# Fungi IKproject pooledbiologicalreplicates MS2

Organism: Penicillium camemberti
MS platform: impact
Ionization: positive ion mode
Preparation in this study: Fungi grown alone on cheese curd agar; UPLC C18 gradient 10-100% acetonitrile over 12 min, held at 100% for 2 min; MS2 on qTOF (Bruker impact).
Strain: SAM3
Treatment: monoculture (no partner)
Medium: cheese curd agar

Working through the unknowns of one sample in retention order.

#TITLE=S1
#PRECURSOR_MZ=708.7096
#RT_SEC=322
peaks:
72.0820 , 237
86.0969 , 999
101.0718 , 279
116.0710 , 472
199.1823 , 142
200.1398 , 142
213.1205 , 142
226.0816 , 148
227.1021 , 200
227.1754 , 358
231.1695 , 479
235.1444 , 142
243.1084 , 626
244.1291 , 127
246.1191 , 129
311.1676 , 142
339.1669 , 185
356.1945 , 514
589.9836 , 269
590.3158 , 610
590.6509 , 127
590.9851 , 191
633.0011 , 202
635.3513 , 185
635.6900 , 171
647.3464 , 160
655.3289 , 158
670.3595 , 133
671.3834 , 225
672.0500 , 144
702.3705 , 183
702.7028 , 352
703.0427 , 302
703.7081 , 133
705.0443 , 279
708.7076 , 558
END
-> Small ions: 116.0710 C5H10NO2+, 101.0718 C4H9N2O+, 86.0969 C5H12N+, 72.0820 C4H10N+.

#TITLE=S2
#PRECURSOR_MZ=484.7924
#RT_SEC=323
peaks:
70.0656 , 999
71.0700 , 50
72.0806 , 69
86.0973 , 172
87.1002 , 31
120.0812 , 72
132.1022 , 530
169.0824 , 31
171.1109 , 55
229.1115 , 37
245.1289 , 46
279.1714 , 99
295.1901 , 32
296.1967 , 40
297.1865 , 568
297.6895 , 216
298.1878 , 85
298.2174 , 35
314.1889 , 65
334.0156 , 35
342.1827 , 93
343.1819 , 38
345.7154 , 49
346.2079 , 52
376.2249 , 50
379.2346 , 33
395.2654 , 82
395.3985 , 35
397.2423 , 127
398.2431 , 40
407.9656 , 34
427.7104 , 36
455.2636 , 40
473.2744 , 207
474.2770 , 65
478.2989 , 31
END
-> Small ions: 120.0812 C8H10N+, 86.0973 C5H12N+, 72.0806 C4H10N+, 70.0656 C4H8N+.

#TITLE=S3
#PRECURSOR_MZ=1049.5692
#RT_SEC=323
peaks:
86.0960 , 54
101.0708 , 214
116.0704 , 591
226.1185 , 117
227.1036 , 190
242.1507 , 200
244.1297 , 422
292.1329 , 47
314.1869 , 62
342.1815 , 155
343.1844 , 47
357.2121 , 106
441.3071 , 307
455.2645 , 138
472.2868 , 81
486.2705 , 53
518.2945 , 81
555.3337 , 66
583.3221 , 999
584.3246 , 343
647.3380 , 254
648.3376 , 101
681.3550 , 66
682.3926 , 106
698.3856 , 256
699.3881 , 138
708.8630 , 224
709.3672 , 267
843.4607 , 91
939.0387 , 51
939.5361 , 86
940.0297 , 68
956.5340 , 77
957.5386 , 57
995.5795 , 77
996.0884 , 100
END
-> Small ions: 116.0704 C5H10NO2+, 101.0708 C4H9N2O+, 86.0960 C5H12N+.

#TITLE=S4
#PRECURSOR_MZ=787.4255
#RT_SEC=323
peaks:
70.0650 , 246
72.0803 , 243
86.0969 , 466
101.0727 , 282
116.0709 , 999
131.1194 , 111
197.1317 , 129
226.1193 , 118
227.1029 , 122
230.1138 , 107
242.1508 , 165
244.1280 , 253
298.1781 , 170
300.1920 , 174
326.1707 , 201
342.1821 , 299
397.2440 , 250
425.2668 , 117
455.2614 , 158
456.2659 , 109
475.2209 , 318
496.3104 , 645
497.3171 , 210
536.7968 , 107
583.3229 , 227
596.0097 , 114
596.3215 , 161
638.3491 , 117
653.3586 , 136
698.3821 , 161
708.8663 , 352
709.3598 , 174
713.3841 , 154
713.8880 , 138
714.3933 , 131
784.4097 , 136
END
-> Small ions: 131.1194 C6H15N2O+, 116.0709 C5H10NO2+, 86.0969 C5H12N+, 72.0803 C4H10N+, 70.0650 C4H8N+.

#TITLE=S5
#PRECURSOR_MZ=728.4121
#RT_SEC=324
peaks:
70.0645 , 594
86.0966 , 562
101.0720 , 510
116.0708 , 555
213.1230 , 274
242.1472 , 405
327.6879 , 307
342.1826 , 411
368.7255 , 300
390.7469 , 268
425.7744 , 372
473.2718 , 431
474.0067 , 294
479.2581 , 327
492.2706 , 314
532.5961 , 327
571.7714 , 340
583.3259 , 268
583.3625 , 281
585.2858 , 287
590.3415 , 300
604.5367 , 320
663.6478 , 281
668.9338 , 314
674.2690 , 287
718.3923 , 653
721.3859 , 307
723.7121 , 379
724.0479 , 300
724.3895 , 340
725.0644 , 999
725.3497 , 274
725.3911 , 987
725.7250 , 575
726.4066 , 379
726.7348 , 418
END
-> Small ions: 116.0708 C5H10NO2+, 101.0720 C4H9N2O+, 86.0966 C5H12N+, 70.0645 C4H8N+.

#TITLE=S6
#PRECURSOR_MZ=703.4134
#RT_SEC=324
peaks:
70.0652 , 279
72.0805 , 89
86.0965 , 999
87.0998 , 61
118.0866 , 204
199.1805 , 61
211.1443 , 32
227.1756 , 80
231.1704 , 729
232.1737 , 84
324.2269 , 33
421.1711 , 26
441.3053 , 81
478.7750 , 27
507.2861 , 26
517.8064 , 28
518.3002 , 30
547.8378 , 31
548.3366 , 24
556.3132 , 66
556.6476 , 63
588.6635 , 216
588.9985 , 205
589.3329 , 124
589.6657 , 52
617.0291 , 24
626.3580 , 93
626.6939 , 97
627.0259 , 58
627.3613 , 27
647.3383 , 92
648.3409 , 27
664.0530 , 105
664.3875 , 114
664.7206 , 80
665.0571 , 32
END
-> Small ions: 118.0866 C5H12NO2+, 86.0965 C5H12N+, 72.0805 C4H10N+, 70.0652 C4H8N+.

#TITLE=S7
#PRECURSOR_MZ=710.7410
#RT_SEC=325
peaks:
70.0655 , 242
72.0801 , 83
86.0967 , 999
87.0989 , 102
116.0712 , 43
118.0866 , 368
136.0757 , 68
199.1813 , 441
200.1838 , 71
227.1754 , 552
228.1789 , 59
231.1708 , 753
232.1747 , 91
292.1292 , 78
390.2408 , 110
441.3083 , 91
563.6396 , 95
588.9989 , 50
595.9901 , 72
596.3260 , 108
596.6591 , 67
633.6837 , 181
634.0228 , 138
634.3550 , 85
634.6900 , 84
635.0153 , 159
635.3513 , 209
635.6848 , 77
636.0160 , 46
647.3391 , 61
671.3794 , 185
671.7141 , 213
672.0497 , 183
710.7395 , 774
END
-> Small ions: 118.0866 C5H12NO2+, 86.0967 C5H12N+, 72.0801 C4H10N+, 70.0655 C4H8N+.

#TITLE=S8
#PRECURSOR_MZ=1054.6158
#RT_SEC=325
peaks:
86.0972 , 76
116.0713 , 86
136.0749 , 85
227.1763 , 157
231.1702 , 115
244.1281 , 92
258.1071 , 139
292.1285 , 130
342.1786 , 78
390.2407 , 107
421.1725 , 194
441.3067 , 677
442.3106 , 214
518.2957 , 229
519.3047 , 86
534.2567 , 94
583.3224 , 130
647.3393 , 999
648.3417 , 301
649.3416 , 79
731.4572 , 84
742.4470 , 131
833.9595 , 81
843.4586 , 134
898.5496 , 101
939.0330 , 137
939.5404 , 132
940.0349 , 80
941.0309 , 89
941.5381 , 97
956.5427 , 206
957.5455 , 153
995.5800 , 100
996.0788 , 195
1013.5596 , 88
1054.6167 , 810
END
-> Small ions: 116.0713 C5H10NO2+, 86.0972 C5H12N+.

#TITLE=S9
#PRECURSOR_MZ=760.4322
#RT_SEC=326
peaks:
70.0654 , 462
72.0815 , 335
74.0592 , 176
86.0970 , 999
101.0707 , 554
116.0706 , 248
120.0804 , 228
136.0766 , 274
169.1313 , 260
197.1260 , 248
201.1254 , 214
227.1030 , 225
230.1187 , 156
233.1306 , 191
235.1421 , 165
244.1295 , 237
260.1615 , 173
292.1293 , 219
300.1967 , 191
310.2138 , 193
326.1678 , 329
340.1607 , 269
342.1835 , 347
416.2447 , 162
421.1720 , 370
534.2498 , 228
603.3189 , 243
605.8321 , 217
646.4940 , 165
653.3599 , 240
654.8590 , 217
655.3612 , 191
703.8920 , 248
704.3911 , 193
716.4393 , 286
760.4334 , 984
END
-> Small ions: 136.0766 C8H10NO+, 116.0706 C5H10NO2+, 101.0707 C4H9N2O+, 86.0970 C5H12N+, 72.0815 C4H10N+, 70.0654 C4H8N+.

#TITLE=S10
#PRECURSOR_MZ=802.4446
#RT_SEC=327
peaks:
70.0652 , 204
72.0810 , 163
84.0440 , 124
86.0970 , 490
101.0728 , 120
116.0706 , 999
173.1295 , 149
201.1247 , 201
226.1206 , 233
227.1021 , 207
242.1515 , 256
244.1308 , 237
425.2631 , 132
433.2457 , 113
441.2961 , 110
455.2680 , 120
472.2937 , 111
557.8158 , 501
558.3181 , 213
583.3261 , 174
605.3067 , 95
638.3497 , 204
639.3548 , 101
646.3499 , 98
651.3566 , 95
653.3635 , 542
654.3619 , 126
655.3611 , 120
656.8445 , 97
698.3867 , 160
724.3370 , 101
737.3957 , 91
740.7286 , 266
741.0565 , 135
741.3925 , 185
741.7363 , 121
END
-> Small ions: 116.0706 C5H10NO2+, 86.0970 C5H12N+, 84.0440 C4H6NO+, 72.0810 C4H10N+, 70.0652 C4H8N+.

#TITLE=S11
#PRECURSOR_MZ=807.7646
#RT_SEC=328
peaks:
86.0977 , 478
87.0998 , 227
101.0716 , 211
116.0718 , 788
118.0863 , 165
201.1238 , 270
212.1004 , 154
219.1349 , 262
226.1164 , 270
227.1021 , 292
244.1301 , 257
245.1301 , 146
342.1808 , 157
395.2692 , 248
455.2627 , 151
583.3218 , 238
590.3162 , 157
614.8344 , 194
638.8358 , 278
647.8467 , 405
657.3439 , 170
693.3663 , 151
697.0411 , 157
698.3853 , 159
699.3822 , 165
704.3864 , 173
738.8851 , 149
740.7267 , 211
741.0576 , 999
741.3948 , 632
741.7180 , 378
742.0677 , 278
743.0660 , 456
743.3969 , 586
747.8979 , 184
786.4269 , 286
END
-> Small ions: 118.0863 C5H12NO2+, 116.0718 C5H10NO2+, 101.0716 C4H9N2O+, 86.0977 C5H12N+.

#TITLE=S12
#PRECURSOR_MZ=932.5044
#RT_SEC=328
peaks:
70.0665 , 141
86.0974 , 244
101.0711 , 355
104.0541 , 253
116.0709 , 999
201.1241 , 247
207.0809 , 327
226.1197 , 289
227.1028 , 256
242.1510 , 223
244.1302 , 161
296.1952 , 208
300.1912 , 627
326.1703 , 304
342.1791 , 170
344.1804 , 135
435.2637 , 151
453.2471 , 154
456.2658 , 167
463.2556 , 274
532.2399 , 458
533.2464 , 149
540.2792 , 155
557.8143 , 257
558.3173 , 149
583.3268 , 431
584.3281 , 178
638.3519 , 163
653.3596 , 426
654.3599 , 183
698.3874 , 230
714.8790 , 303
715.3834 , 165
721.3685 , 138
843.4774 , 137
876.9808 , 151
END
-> Small ions: 116.0709 C5H10NO2+, 101.0711 C4H9N2O+, 86.0974 C5H12N+.

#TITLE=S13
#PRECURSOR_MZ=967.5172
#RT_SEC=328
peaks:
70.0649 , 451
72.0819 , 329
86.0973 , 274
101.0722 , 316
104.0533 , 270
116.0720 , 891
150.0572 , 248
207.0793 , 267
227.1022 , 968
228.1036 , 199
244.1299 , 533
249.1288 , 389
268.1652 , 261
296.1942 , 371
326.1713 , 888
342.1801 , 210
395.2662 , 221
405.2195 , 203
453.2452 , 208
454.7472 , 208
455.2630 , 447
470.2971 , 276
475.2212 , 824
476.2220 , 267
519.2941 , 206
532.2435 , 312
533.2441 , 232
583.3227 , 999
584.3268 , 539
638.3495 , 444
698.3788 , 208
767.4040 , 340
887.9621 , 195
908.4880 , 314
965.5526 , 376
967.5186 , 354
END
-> Small ions: 116.0720 C5H10NO2+, 101.0722 C4H9N2O+, 86.0973 C5H12N+, 72.0819 C4H10N+, 70.0649 C4H8N+.

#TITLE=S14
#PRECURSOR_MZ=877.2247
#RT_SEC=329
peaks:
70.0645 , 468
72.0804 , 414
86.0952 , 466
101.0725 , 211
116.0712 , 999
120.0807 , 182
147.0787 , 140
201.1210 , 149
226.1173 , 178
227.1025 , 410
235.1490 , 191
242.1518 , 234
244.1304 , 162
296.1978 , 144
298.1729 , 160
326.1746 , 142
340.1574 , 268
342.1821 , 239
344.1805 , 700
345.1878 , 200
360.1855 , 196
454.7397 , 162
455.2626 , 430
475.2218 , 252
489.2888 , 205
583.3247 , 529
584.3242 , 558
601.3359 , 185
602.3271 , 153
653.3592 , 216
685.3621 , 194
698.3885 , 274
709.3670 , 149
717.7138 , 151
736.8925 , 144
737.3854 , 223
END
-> Small ions: 120.0807 C8H10N+, 116.0712 C5H10NO2+, 72.0804 C4H10N+, 70.0645 C4H8N+.

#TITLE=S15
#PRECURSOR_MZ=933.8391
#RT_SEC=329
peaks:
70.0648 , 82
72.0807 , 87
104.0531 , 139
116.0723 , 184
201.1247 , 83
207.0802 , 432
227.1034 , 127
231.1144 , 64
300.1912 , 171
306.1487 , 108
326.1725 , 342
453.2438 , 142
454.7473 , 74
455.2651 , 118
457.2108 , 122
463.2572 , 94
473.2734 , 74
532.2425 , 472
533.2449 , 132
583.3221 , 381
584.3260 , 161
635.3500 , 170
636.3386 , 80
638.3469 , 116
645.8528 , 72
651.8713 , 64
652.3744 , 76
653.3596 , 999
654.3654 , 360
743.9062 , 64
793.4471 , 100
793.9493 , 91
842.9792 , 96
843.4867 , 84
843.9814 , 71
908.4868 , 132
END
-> Small ions: 72.0807 C4H10N+, 70.0648 C4H8N+.

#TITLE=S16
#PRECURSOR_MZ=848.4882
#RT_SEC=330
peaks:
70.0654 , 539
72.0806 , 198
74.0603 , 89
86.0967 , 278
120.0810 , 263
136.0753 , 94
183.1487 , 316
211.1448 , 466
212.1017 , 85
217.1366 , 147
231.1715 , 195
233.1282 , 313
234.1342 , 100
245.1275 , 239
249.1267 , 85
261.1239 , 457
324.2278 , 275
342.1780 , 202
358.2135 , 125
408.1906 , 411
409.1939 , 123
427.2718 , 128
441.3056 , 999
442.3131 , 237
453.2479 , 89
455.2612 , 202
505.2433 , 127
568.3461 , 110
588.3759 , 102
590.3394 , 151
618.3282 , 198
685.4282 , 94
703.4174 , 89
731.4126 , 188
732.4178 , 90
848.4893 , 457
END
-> Small ions: 120.0810 C8H10N+, 86.0967 C5H12N+, 74.0603 C3H8NO+, 72.0806 C4H10N+, 70.0654 C4H8N+.
